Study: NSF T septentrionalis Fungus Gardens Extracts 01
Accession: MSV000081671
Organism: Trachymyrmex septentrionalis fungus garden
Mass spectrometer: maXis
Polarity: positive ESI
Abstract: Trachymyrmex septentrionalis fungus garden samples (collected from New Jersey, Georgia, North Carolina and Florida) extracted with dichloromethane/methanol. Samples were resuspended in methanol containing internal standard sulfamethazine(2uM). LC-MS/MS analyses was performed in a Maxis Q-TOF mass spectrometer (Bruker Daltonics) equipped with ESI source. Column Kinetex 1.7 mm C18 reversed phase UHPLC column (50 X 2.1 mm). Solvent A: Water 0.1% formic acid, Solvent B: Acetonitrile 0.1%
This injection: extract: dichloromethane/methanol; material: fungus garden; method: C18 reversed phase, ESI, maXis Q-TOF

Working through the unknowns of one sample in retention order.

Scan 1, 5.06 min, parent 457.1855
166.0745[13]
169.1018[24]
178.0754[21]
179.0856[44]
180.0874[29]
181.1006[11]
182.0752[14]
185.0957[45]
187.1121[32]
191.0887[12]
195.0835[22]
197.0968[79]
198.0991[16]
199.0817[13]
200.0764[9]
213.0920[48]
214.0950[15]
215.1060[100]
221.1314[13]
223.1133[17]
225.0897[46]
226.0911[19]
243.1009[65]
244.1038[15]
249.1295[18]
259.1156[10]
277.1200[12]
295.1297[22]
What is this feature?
Ion formula probably C25H29O8+. Likely class: Prenol lipids. Estimated probability 0.81.
Fragment ions: 169.1018 = C13H13+; 179.0856 = C14H11+; 181.1006 = C14H13+; 185.0957 = C13H13O+; 187.1121 = C13H15O+; 197.0968 = C14H13O+; 199.0817 = C6H15O7+; 215.1060 = C14H15O2+; 221.1314 = C17H17+; 243.1009 = C15H15O3+

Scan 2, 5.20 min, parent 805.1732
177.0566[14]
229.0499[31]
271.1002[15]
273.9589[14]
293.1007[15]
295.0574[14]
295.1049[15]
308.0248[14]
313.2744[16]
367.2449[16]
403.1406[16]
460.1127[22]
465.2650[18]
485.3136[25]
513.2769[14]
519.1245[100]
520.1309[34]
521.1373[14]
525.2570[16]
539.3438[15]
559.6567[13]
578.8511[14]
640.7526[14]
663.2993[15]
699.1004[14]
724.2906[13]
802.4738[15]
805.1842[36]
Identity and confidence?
Ion formula probably C41H34NaO16+. This scan alone may not settle the call.

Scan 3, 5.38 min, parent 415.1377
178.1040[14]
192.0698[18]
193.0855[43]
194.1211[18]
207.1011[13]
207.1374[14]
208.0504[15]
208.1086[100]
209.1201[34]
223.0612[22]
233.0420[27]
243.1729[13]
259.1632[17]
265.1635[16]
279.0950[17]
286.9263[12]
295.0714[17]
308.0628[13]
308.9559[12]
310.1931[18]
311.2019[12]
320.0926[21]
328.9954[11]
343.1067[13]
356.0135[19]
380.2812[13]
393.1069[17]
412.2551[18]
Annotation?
Composition C22H23O8+; not identified further. This scan alone may not settle the call. Much of the strong signal is not assigned to this ion.
